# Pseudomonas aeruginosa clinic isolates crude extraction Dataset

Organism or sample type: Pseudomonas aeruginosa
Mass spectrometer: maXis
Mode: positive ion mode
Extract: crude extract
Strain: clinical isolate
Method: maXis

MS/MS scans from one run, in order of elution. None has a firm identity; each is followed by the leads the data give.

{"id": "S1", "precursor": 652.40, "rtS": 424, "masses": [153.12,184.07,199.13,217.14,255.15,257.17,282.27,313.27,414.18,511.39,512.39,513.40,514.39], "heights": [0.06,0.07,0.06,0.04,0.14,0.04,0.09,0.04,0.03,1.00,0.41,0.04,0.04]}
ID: Best ion formula, uncertain: C35H59NO8P+.

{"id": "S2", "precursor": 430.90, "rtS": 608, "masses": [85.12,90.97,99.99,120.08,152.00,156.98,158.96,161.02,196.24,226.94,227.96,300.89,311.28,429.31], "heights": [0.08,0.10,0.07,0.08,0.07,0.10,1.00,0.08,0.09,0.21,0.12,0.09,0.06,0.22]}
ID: Likely inorganic or metal-containing ion. This scan alone may not settle the call. Confidence 0.71.

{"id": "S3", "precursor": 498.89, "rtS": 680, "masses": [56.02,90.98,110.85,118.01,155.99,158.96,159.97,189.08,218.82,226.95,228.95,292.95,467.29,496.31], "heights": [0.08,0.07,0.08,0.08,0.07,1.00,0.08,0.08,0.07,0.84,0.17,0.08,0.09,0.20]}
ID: Likely inorganic or metal-containing ion. Confidence 0.65.

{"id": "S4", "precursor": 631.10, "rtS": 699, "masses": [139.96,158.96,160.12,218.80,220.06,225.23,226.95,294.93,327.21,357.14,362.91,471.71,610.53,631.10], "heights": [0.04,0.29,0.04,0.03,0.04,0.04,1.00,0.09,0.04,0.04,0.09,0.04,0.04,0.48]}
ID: Likely inorganic or metal-containing ion. Confidence 0.65.

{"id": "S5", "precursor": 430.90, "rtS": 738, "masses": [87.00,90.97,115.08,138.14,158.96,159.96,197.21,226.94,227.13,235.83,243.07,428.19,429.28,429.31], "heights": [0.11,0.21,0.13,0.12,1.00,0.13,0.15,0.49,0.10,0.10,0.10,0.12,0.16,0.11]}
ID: Likely inorganic or metal-containing ion. This scan alone may not settle the call. Confidence 0.65.

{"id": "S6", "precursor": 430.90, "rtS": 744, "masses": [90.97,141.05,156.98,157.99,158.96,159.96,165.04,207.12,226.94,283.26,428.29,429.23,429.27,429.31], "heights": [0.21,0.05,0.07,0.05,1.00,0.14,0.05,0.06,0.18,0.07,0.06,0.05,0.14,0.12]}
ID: Likely inorganic or metal-containing ion. This scan alone may not settle the call. Confidence 0.63.

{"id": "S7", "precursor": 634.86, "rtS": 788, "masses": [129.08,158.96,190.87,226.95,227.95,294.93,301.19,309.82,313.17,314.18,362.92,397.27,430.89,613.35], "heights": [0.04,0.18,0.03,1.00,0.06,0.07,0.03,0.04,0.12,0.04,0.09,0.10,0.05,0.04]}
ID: Likely inorganic or metal-containing ion. Confidence 0.80.
